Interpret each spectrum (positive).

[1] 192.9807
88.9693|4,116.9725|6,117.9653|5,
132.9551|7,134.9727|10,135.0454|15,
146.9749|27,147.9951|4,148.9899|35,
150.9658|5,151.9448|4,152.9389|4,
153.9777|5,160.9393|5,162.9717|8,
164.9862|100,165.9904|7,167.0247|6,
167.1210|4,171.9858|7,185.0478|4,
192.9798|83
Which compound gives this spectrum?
Ion formula probably C5H5O6S+. This scan alone may not settle the call. Confidence 0.81. Eluted at 894 s.
Fragment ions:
- 192.9798 = C5H5O6S+ (precursor)
- 164.9862 = C4H5O5S+ (loss of CO)
- 148.9899 = C4H5O4S+ (loss of CO2)
- 146.9749 = C4H3O4S+ (loss of CH2O2)
- 88.9693 = C2HO2S+

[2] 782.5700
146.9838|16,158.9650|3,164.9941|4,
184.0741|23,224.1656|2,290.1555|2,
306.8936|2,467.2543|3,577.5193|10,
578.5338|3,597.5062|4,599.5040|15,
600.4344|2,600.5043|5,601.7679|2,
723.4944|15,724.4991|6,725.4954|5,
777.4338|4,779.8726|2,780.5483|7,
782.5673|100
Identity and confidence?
Ion formula probably C42H82NNaO8P+. Confidence 0.70. Eluted at 879 s.
Fragment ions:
- 782.5673 = C42H82NNaO8P+ (precursor)
- 723.4944 = C39H73NaO8P+ (loss of C3H9N)
- 600.5043 = C33H72NNaO4P+
- 467.2543 = C23H41NaO6P+
- 224.1656 = C13H22NO2+
- 146.9838 = C4H4O4P+

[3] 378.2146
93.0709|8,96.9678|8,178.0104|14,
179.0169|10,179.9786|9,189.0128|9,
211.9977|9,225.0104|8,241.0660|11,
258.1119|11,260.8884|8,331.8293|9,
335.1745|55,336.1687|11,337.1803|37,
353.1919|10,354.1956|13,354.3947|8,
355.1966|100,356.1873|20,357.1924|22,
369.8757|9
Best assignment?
Neutral losses: C3H6 to 336.1687. By mass alone: 93.0709 C7H9+. Eluted at 899 s.

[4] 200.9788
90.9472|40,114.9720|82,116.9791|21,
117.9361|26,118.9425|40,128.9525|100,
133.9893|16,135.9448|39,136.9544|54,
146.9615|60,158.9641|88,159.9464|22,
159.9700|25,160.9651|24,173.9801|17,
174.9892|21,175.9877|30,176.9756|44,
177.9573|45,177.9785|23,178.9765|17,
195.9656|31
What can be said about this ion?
Likely inorganic or metal-containing ion. This scan alone may not settle the call. Confidence 0.78. Eluted at 900 s.

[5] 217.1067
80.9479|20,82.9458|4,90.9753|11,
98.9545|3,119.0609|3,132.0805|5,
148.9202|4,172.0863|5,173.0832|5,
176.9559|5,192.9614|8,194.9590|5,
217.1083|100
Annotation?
Likely inorganic or metal-containing ion. This scan alone may not settle the call. Confidence 0.73. Eluted at 857 s.

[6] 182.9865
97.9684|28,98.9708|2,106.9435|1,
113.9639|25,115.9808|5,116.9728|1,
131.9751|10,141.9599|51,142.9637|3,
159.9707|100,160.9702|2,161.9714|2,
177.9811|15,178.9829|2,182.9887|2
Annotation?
Likely inorganic or metal-containing ion. Confidence 0.80. Eluted at 892 s.

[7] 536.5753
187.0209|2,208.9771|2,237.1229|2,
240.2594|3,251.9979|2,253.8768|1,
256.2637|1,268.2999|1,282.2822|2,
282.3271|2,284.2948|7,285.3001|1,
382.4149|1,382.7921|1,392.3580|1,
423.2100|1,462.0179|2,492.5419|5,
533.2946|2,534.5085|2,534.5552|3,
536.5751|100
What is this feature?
Ion formula probably C36H74NO+. This scan alone may not settle the call. Eluted at 822 s.

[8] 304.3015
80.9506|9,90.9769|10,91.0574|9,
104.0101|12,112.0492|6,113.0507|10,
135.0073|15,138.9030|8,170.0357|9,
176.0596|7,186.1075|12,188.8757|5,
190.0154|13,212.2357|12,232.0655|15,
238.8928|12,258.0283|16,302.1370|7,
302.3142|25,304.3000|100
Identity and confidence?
Ion formula probably C21H38N+. This scan alone may not settle the call. Eluted at 832 s.

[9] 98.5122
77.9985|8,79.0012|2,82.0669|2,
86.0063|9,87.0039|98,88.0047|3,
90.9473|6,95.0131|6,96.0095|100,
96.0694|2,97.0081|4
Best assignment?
Unassigned. Eluted at 892 s.

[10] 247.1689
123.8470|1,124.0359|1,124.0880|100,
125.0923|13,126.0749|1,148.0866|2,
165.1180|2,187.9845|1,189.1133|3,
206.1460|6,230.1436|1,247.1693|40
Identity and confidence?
Ion formula probably C16H23O2+. Confidence 0.54. Eluted at 878 s.

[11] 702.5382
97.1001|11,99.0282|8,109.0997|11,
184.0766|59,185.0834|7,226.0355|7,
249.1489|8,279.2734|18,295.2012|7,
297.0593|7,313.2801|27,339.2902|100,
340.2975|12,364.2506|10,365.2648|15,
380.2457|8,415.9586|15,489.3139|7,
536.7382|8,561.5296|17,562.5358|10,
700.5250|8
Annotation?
Likely formula C39H76NO7P ([M+H]+, ion C39H77NO7P+). Class: Glycerophospholipids. Confidence 0.82. Eluted at 761 s.
Fragment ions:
- 562.5358 = C33H73NO3P+
- 561.5296 = C37H69O3+
- 365.2648 = C22H37O4+
- 364.2506 = C21H34NO4+
- 340.2975 = C24H38N+
- 339.2902 = C21H39O3+
- 295.2012 = C14H32O4P+
- 249.1489 = C15H21O3+
- 184.0766 = C12H10NO+
- 109.0997 = C8H13+
- 97.1001 = C7H13+

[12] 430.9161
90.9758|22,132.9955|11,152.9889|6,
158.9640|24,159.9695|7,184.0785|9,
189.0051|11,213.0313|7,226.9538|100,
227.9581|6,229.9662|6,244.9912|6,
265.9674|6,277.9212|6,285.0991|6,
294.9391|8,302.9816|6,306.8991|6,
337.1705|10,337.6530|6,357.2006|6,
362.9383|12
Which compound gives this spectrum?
Likely inorganic or metal-containing ion. This scan alone may not settle the call. Confidence 0.72. Eluted at 879 s.

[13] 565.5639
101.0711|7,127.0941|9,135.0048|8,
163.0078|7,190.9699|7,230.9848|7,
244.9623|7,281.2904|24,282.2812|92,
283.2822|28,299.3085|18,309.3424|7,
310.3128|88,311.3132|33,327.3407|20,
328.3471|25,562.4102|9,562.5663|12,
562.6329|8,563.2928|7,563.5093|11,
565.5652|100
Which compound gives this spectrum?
Tentatively N-[2-(hexadecanoylamino)ethyl]octadecanamide, CCCCCCCCCCCCCCCCCC(=O)NCCNC(=O)CCCCCCCCCCCCCCC or a related isomer (C36H72N2O2, [M+H]+). This scan alone may not settle the call. Confidence 0.68. Eluted at 803 s.
Fragment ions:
- 565.5652 = C36H73N2O2+ (precursor)
- 310.3128 = C20H40NO+
- 299.3085 = C18H39N2O+
- 282.2812 = C18H36NO+
- 101.0711 = C4H9N2O+
Possible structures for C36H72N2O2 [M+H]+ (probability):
- N-[2-(hexadecanoylamino)ethyl]octadecanamide, CCCCCCCCCCCCCCCCCC(=O)NCCNC(=O)CCCCCCCCCCCCCCC, p=68%
- none of these, p=32%

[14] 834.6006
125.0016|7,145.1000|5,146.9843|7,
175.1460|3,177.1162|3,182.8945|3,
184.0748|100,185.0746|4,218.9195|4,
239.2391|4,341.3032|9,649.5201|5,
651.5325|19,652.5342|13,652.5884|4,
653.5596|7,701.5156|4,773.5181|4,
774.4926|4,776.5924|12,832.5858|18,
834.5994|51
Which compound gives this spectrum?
Likely the lipid PC 40:6 (C48H84NO8P, [M+H]+). Confidence 0.87. Eluted at 771 s.
Fragment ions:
- 834.5994 = C48H85NO8P+ (precursor)
- 776.5924 = C46H83NO6P+ (loss of C2H2O2)
- 341.3032 = C21H41O3+
- 239.2391 = C16H31O+
- 146.9843 = C4H4O4P+
- 145.1000 = C11H13+

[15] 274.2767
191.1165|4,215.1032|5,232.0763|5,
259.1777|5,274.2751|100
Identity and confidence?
Ion formula probably C16H36NO2+. This scan alone may not settle the call. Eluted at 766 s.

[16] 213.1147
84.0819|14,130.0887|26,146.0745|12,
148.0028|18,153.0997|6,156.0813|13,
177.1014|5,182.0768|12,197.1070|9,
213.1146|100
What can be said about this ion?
By mass alone: 156.0813 C11H10N+, 84.0819 C5H10N+. Possible markers: 84.0819 (lysine or pipecolate immonium). Eluted at 813 s.

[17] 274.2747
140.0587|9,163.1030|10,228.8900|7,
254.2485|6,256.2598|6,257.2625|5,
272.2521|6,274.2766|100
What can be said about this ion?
Ion formula probably C16H36NO2+. Eluted at 810 s.

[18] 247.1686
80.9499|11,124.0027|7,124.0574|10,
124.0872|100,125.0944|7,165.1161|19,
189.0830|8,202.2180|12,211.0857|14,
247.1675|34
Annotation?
Ion formula probably C12H19N6+. This scan alone may not settle the call. Confidence 0.86. Eluted at 761 s.
Fragment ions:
- 247.1675 = C12H19N6+ (precursor)
- 124.0872 = C6H10N3+

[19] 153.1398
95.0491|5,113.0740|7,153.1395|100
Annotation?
Ion formula probably C9H17N2+. This scan alone may not settle the call. Eluted at 796 s.

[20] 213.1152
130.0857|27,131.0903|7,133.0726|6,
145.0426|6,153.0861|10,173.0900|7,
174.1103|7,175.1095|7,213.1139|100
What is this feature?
Ion formula probably C12H13N4+. This scan alone may not settle the call. Eluted at 873 s.

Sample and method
Acquired on: maXis
Method: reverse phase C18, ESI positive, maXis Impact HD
Run type: blank
Data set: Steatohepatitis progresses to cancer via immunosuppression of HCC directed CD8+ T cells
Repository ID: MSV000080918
